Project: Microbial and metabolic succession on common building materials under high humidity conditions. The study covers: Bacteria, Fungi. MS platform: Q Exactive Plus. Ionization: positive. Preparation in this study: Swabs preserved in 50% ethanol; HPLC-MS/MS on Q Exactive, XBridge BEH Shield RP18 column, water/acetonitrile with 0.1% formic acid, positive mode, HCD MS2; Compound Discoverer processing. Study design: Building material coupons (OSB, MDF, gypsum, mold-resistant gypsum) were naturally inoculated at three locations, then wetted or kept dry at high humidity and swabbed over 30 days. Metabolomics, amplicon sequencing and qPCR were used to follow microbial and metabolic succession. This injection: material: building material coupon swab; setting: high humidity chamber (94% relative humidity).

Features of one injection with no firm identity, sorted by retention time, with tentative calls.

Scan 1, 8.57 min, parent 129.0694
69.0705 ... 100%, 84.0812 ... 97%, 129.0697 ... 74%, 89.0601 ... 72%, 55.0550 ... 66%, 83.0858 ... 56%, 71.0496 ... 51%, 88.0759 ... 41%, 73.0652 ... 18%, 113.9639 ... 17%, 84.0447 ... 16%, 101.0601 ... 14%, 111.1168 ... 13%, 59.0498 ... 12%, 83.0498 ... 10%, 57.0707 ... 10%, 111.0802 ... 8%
Fragments with one fitting formula: 55.0550 C4H7+.

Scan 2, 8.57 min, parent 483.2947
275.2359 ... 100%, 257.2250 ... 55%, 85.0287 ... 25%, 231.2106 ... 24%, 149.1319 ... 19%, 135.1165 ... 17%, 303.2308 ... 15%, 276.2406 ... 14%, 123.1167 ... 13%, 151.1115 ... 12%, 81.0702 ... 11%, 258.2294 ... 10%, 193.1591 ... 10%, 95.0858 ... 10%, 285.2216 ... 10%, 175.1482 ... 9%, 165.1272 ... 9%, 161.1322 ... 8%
Fragments with one fitting formula: 161.1322 C12H17+, 149.1319 C11H17+, 135.1165 C10H15+, 123.1167 C9H15+, 95.0858 C7H11+, 85.0287 C4H5O2+, 81.0702 C6H9+. Candidate ion formulas, none certain: C26H43O8+, score 0.40; C27H39N4O4+, score 0.09.

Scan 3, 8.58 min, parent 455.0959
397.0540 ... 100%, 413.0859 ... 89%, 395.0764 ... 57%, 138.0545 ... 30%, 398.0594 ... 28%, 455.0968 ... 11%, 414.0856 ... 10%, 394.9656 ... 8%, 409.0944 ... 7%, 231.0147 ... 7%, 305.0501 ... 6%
Neutral losses: C2H2O to 413.0859, C2H4O2 to 395.0764.

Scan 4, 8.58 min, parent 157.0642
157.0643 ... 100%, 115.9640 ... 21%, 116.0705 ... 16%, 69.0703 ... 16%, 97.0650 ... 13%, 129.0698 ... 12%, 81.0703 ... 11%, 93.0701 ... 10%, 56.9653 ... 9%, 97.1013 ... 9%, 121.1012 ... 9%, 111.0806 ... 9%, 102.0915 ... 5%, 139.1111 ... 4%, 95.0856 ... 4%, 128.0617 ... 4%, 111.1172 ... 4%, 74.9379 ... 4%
Ion formula probably C11H9O+.

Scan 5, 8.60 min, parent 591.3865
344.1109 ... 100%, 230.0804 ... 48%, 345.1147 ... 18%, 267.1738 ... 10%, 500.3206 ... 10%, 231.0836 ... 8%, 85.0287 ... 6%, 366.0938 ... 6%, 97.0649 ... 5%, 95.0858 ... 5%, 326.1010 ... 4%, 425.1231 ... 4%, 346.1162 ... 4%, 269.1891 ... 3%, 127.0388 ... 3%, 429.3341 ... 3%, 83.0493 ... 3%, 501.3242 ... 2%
Ion formula probably C34H55O8+. Much of the strong signal is not assigned to this ion.

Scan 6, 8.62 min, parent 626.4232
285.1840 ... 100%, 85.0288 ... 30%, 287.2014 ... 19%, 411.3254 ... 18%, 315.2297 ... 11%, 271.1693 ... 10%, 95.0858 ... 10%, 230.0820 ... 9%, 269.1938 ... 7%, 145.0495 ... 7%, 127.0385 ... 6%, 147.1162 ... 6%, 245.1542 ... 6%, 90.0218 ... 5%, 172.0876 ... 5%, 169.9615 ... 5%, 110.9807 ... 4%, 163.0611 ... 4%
Ion formula probably C34H60NO9+.
Peak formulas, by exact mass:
  85.0288 C4H5O2+
  95.0858 C7H11+
  127.0385 C6H7O3+
  145.0495 C6H9O4+
  147.1162 C11H15+
  230.0820 C13H12NO3+
  245.1542 C16H21O2+
  271.1693 C18H23O2+
  285.1840 C19H25O2+
  287.2014 C19H27O2+
  315.2297 C21H31O2+

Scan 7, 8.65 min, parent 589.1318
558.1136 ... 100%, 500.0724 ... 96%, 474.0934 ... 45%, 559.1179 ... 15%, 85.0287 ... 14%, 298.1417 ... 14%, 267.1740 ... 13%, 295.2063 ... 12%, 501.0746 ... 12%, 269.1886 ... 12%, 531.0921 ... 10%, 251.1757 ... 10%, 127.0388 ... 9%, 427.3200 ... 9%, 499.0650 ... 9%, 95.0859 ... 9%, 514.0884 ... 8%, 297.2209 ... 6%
Fragments with one fitting formula: 95.0859 C7H11+, 85.0287 C4H5O2+.

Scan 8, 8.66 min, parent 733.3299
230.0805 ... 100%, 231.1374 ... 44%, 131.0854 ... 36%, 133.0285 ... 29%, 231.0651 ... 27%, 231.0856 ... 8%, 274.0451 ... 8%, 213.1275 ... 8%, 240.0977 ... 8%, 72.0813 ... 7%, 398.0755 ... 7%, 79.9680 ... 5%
Fragments with one fitting formula: 131.0854 C10H11+, 72.0813 C4H10N+.
